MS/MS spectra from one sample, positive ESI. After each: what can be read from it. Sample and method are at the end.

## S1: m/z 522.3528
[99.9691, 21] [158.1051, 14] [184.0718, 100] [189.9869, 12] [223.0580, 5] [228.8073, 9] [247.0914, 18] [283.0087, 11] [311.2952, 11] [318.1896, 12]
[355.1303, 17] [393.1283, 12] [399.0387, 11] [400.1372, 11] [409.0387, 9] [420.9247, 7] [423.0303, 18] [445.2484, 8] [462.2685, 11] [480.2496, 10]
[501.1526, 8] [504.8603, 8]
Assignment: Best ion formula, uncertain: C26H53NO7P+. Some main peaks are unassigned, so the spectrum may be mixed. Eluted at 6.1 min.

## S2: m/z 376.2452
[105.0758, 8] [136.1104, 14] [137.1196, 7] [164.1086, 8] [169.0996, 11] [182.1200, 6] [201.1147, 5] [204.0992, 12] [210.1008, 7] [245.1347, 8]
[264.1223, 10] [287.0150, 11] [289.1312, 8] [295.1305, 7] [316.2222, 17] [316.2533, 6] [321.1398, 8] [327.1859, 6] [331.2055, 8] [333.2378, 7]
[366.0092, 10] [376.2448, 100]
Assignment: Best ion formula, uncertain: C22H34NO4+. A better scan would help confirm this. Eluted at 6.9 min.

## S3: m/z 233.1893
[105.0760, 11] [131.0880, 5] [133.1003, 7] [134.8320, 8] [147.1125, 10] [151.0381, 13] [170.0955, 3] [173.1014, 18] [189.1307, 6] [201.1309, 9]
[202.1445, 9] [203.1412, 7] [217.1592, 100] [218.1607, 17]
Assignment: Tentative formulas, best first: C16H25O+, score 0.30. Eluted at 6.6 min.

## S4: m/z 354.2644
[95.0504, 7] [119.0848, 8][C9H11+] [123.0782, 7] [136.1111, 13][C9H14N+] [137.0789, 5] [137.0993, 14] [154.1227, 23][C9H16NO+] [155.1271, 8] [164.1063, 12][C10H14NO+ (loss of C10H22O3)] [165.0908, 10][C10H13O2+ (loss of C10H23NO2)]
[167.0308, 6] [178.1239, 11] [182.1189, 100] [183.1018, 9][C10H15O3+ (loss of C10H21NO)] [183.1205, 9] [200.1286, 76][C10H18NO3+ (loss of C10H18O)] [201.1308, 6] [224.1247, 7] [249.0070, 6] [249.9695, 7]
[294.2479, 19] [312.2504, 40][C18H34NO3+ (loss of C2H2O)]
Assignment: Best ion formula, uncertain: C20H36NO4+. A better scan would help confirm this. Eluted at 6.1 min.

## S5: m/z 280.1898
[95.0829, 2] [108.0778, 2] [109.0625, 2] [109.0953, 2] [119.0774, 2] [136.1072, 2] [137.0975, 1] [150.0904, 6][C9H12NO+ (loss of C7H14O2)] [152.1061, 4] [153.0656, 2]
[160.0490, 2] [163.0740, 2] [166.1161, 2] [194.0842, 3] [195.0900, 11] [196.0979, 2] [210.1321, 1] [224.1281, 100][C12H18NO3+ (loss of C4H8)] [225.1333, 9] [226.1258, 2]
[266.1710, 2] [280.1891, 46][precursor]
Assignment: C16H26NO3+; most likely C16H25NO3 as [M+H]+. No structure assigned. A better scan would help confirm this. Eluted at 6.0 min.
Structure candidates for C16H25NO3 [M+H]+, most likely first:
Axomadol, COc1cccc(C2(O)CC(O)CCC2CN(C)C)c1 0.13
not listed 0.87

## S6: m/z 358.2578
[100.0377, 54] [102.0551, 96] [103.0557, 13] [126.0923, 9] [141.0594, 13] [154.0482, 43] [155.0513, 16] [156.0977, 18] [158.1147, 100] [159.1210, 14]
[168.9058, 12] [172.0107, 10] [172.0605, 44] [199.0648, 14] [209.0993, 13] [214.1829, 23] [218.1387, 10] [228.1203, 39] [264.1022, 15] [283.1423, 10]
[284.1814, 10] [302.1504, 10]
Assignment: Best ion formula, uncertain: C19H36NO5+. A better scan would help confirm this. Some main peaks are unassigned, so the spectrum may be mixed. Eluted at 6.5 min.

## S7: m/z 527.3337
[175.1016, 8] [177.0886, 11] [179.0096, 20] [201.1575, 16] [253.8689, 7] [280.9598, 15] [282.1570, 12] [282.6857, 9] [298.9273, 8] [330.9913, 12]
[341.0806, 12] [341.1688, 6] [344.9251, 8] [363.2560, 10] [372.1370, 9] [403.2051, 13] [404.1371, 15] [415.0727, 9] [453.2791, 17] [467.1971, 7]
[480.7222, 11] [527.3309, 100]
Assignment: Best ion formula, uncertain: C30H48NaO6+. Eluted at 4.6 min.

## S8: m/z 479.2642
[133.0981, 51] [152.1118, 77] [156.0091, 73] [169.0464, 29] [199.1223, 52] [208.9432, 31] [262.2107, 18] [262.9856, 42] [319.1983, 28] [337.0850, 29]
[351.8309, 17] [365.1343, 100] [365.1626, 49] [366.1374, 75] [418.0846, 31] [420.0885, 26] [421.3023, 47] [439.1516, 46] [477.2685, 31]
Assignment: Best ion formula, uncertain: C24H40NaO8+. This ion alone may not settle the call. Eluted at 6.3 min.

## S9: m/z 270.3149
[109.0676, 2] [156.1235, 2] [156.1681, 4] [157.1673, 2] [158.1893, 30][C10H24N+ (loss of C8H16)] [159.1901, 5] [197.1302, 2] [230.1433, 2] [238.1016, 2] [267.9292, 1]
[270.3157, 100][precursor]
Assignment: Composition C18H40N+; not identified further. A better scan would help confirm this. Eluted at 5.8 min.

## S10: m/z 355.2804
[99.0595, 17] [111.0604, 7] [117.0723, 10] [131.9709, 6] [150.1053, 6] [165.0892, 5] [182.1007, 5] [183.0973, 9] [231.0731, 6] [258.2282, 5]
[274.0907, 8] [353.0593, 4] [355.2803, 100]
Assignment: Best ion formula, uncertain: C21H39O4+. A better scan would help confirm this. Eluted at 7.0 min.

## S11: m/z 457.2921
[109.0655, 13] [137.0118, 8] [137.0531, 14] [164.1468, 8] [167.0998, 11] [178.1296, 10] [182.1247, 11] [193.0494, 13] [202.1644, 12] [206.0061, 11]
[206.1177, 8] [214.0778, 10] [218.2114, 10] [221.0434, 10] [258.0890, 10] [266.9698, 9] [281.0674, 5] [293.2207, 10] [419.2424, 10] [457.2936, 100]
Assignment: Best ion formula, uncertain: C28H41O5+. A better scan would help confirm this. Eluted at 7.0 min.

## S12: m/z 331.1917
[133.0583, 9] [149.0612, 13] [157.0656, 15][C11H9O+ (loss of C9H18O3)] [159.0792, 16][C11H11O+ (loss of C9H16O3)] [161.0952, 11][C11H13O+ (loss of C9H14O3)] [171.0750, 17] [173.0948, 9][C12H13O+ (loss of C8H14O3)] [182.1103, 10] [187.1124, 12][C13H15O+ (loss of C7H12O3)] [193.0673, 10]
[203.1072, 100][C13H15O2+ (loss of C7H12O2)] [208.1387, 13] [211.1484, 9][C16H19+ (loss of C4H8O4)] [215.1089, 45] [227.1411, 24][C16H19O+ (loss of C4H8O3)] [229.1251, 12] [231.1384, 12][C15H19O2+ (loss of C5H8O2)] [252.1525, 10] [253.1161, 9] [273.1525, 13]
[314.1859, 18] [331.1895, 18][precursor]
Assignment: C20H27O4+; most likely C20H26O4 as [M+H]+. No structure assigned. Eluted at 4.6 min.

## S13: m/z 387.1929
[101.0584, 12][C5H9O2+] [165.0885, 8] [170.8577, 7] [175.0136, 100][C6H8O4P+] [176.0222, 29] [181.1127, 10] [184.9978, 7][C7H6O4P+] [185.1313, 7][C14H17+] [231.0802, 9] [232.0804, 16]
[241.1075, 9] [275.0639, 8] [331.1324, 52][C15H24O6P+ (loss of C4H8)] [331.2335, 14] [332.1300, 12] [345.1372, 7] [373.9559, 7] [385.3093, 7]
Assignment: Best ion formula, uncertain: C19H32O6P+. Eluted at 5.4 min.
Structure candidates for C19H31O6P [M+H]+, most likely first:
CC(C)(C)c1ccc(OP2(=O)OCC(CO)(CO)CO2)c(C(C)(C)C)c1 (in silico) 0.18
not listed 0.82

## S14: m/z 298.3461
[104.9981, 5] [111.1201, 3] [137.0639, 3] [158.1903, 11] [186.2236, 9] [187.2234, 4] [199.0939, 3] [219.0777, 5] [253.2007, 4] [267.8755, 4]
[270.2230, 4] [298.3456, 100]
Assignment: Composition C20H44N+; not identified further. Eluted at 6.4 min.

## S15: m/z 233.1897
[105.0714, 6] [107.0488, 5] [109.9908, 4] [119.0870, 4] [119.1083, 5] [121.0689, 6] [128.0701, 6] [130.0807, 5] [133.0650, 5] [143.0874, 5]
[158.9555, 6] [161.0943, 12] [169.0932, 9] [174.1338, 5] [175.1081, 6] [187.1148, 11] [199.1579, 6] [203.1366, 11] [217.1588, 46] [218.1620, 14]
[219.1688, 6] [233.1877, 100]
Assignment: Best ion formula, uncertain: C16H25O+. Eluted at 6.6 min.

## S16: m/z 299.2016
[119.0840, 8][C9H11+ (loss of C11H16O2)] [128.0464, 10] [130.9333, 12] [130.9991, 6] [145.1006, 100][C11H13+ (loss of C9H14O2)] [146.1049, 8] [146.1267, 10] [158.9250, 4] [171.1154, 4][C13H15+ (loss of C7H12O2)] [178.0110, 6]
[185.0912, 7] [185.1298, 6] [199.1479, 9][C15H19+ (loss of C5H8O2)] [201.0458, 8] [225.1638, 6][C17H21+ (loss of C3H6O2)] [232.9172, 7] [242.0164, 3] [284.1689, 15] [285.1805, 5] [299.2012, 52][precursor]
Assignment: Composition C20H27O2+; not identified further. A better scan would help confirm this. Eluted at 5.1 min.

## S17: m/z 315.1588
[131.0814, 7] [139.0222, 11] [149.0592, 8][C9H9O2+ (loss of C10H14O2)] [157.0585, 6] [169.0627, 6] [171.0742, 7] [182.1027, 8] [183.1138, 8] [187.0748, 100][C12H11O2+ (loss of C7H12O2)] [188.0796, 10]
[195.1185, 6] [195.1559, 8] [199.0768, 10] [201.0823, 8] [207.0051, 11] [212.1161, 8] [213.0894, 23][C14H13O2+ (loss of C5H10O2)] [214.1027, 7] [225.1277, 8][C16H17O+ (loss of C3H6O3)] [232.8717, 8]
[239.1412, 6][C17H19O+ (loss of C2H4O3)] [245.0190, 8]
Assignment: C19H23O4+; most likely C19H22O4 as [M+H]+. No structure assigned. Eluted at 4.7 min.

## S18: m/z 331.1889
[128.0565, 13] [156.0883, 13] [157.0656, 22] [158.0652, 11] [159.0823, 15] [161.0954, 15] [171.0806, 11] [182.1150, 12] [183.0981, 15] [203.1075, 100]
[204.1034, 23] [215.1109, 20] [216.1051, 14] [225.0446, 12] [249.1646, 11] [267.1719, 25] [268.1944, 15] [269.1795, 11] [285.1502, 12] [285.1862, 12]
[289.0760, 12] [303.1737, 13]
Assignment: C20H27O4+; most likely C20H26O4 as [M+H]+. No structure assigned. Some main peaks are unassigned, so the spectrum may be mixed. Eluted at 4.6 min.

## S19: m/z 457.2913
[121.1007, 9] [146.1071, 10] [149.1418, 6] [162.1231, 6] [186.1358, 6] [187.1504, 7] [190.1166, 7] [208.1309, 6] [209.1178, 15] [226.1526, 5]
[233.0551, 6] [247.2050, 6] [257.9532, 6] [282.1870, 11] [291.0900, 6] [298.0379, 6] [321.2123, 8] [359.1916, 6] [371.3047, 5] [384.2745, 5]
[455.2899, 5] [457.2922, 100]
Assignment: Best ion formula, uncertain: C28H41O5+. A better scan would help confirm this. Eluted at 7.0 min.

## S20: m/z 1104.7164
[215.1720, 10] [254.9299, 8] [261.0319, 7] [274.9637, 9][CH8O14P+] [293.7697, 8] [300.2866, 8][C18H38NO2+] [327.2651, 8][C23H35O+] [355.0792, 10] [484.3721, 10] [541.2975, 11]
[553.2811, 9] [628.6100, 8] [643.9983, 8] [644.9880, 7] [660.9466, 8] [664.6296, 10] [682.6302, 100] [683.6483, 44] [684.6415, 7][C42H87NO3P+] [685.6215, 8][C42H86O4P+]
[995.6296, 8][C47H96O19P+ (loss of C7H11N)] [1006.5004, 8]
Assignment: C54H107NO19P+; most likely C54H106NO19P as [M+H]+. No structure assigned. Eluted at 7.0 min.
Structure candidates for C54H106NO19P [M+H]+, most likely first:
MIPC-D (C24), CCCCCCCCCCCCCCCCCCCCCC(O)C(O)C(=O)NC(COP(=O)(O)OC1C(O)C(O)C(O)C(O)C1OC1OC(CO)C(O)C(O)C1O)C(O)C(O)CCCCCCCCCCCCCC 0.37
not listed 0.63

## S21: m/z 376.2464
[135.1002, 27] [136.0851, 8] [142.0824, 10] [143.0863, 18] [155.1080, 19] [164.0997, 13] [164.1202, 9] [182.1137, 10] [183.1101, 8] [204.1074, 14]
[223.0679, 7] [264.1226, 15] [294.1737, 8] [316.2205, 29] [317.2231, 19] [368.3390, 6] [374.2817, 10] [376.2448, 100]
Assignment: Best ion formula, uncertain: C22H34NO4+. A better scan would help confirm this. Eluted at 6.9 min.

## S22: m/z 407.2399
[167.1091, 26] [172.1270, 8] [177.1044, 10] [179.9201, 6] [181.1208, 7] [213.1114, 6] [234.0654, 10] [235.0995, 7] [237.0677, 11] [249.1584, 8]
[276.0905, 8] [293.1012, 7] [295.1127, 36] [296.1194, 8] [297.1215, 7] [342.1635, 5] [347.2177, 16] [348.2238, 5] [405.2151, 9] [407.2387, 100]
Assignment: Best ion formula, uncertain: C21H36NaO6+. Eluted at 6.6 min.

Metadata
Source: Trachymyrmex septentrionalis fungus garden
Instrument: maXis
Preparation in this study: Fungus garden extracted with DCM:MeOH 2:1; UPLC on Kinetex 1.7 um C18 column (50x2.1 mm) with maXis Q-TOF (Bruker) ESI MS/MS.
Material: fungus garden
Method: C18 UHPLC, maXis Q-TOF ESI
Extract: DCM:MeOH 2:1
Project: 20180213 NSF FGA metadata MassIVE
Accession: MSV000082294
